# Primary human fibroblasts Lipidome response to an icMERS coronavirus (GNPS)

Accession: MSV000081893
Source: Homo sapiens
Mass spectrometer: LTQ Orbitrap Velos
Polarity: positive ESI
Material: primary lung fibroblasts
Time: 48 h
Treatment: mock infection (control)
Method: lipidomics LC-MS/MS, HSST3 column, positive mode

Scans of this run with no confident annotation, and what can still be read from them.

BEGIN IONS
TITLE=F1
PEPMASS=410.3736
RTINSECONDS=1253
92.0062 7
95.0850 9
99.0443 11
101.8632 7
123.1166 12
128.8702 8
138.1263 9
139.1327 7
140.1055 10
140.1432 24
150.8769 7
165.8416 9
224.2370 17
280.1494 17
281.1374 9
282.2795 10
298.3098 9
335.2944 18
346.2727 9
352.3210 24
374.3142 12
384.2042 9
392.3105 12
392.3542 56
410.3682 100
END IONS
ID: By mass alone: 140.1432 C9H18N+, 123.1166 C9H15+, 99.0443 C5H7O2+, 95.0850 C7H11+. Formula: undetermined. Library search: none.

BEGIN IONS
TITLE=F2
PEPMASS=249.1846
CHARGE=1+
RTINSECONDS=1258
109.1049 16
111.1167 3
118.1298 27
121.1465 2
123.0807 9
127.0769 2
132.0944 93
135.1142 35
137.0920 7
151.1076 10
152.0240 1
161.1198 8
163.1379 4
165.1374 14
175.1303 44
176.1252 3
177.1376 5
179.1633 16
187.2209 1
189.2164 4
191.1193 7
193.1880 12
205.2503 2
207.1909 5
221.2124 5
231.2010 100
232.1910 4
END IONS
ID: Tentative composition C16H25O2+. This scan alone may not settle the call. Some main peaks are unassigned, so the spectrum may be mixed.

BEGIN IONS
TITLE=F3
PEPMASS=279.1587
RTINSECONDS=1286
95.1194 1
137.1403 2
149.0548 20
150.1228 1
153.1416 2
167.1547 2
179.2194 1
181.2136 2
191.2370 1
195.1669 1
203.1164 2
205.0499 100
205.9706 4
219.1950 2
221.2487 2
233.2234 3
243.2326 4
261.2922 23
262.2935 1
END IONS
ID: Composition C16H23O4+; not identified further. This scan alone may not settle the call. Some main peaks are unassigned, so the spectrum may be mixed.

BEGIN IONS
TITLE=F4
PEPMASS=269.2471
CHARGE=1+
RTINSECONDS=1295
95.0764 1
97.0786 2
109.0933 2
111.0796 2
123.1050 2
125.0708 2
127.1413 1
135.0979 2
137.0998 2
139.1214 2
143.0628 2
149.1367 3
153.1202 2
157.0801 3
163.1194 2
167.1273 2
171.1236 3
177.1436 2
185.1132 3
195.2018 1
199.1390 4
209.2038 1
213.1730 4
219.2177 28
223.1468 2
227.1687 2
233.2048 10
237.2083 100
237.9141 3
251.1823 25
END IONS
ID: Tentative composition C17H33O2+. This scan alone may not settle the call. Some main peaks are unassigned, so the spectrum may be mixed.

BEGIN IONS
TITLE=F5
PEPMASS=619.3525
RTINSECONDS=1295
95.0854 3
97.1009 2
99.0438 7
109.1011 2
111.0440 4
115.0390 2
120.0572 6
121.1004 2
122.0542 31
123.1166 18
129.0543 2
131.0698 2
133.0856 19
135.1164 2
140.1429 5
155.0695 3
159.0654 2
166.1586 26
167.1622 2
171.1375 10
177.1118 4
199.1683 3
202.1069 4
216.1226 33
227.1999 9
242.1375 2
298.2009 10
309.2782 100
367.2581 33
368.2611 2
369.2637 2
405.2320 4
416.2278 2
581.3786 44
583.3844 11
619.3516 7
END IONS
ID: By mass alone: 166.1586 C11H20N+, 140.1429 C9H18N+, 123.1166 C9H15+. Formula: undetermined. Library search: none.

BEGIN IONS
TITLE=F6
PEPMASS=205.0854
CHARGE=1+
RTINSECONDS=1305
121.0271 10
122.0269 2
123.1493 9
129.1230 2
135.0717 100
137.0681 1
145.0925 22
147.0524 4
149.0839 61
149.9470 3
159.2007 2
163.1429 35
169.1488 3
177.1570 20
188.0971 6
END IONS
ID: Composition C12H13O3+; not identified further. This scan alone may not settle the call. Some main peaks are unassigned, so the spectrum may be mixed.

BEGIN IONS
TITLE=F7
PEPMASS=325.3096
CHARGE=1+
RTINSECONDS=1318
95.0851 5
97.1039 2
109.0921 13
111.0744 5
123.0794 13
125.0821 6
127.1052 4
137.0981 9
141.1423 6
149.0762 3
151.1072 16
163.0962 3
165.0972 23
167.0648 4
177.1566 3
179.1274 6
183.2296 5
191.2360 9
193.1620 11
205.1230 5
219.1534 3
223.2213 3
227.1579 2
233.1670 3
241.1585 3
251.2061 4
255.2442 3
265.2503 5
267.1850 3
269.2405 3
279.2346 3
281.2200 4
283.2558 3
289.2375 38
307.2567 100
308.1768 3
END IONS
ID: Composition C21H41O2+; not identified further. This scan alone may not settle the call. Some main peaks are unassigned, so the spectrum may be mixed.

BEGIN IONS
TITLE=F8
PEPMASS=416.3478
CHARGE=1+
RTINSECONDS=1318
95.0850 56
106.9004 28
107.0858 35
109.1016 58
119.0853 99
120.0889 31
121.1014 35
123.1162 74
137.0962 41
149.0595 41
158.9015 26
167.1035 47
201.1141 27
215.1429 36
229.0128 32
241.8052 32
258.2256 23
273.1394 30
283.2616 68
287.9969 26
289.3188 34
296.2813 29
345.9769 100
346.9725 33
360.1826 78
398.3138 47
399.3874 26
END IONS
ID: By mass alone: 137.0962 C9H13O+, 123.1162 C9H15+, 121.1014 C9H13+, 119.0853 C9H11+, 109.1016 C8H13+, 107.0858 C8H11+, 95.0850 C7H11+. Formula: undetermined. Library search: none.

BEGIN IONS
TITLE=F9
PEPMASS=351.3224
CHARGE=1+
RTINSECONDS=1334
109.1010 1
123.1167 1
127.0724 16
151.1480 1
239.1975 32 C11H23N6+
351.3223 100 C19H39N6+ (precursor)
END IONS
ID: Ion C19H39N6+, likely [M+H]+ of C19H38N6; structure open.
Possible structures for C19H38N6 [M+H]+ (probability): 18% CC(C)(C)CC(C)(C)Nc1nc(N)nc(NC(C)(C)CC(C)(C)C)n1 (in silico) | 82% something else

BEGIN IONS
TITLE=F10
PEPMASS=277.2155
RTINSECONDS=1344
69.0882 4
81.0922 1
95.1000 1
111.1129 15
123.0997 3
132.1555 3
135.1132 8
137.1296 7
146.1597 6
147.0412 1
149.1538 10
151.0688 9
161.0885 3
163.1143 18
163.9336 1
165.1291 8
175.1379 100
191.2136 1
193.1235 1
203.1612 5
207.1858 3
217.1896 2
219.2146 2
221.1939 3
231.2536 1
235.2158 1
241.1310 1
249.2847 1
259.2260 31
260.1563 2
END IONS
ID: Composition C18H29O2+; not identified further. This scan alone may not settle the call. Some main peaks are unassigned, so the spectrum may be mixed.

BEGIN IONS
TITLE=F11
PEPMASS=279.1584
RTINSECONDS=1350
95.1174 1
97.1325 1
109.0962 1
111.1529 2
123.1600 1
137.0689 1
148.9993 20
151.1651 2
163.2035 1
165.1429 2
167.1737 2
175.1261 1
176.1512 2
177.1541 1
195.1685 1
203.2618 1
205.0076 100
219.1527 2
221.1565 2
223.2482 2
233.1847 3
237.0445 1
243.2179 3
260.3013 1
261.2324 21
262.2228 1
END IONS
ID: Composition C16H23O4+; not identified further. This scan alone may not settle the call. Some main peaks are unassigned, so the spectrum may be mixed.

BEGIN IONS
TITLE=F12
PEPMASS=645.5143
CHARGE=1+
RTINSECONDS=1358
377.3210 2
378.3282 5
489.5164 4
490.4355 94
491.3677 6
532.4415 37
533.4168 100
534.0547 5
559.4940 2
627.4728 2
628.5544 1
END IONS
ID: Likely inorganic or metal-containing ion. This scan alone may not settle the call.

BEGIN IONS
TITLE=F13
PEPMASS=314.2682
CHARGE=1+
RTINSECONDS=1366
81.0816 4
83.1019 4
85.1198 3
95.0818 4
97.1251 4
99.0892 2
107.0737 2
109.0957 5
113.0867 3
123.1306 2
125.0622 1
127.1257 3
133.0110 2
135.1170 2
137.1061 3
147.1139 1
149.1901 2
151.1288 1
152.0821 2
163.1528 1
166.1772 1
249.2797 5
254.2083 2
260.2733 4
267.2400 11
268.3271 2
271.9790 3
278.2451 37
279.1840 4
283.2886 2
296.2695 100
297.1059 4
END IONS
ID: Tentative composition C18H36NO3+. Some main peaks are unassigned, so the spectrum may be mixed.

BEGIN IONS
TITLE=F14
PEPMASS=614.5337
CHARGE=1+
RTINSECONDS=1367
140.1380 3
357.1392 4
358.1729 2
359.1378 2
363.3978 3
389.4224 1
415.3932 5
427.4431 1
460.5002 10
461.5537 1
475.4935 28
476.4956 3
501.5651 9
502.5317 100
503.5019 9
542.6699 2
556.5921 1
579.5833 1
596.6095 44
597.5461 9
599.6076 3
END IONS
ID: Likely inorganic or metal-containing ion. This scan alone may not settle the call.

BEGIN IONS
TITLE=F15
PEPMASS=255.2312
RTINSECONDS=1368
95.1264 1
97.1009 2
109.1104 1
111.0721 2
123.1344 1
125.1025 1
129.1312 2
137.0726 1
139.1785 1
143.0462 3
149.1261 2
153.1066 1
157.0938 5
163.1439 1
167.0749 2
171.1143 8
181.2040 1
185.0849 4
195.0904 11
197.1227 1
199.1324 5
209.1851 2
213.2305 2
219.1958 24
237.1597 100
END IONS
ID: Composition C16H31O2+; not identified further. This scan alone may not settle the call. Some main peaks are unassigned, so the spectrum may be mixed.
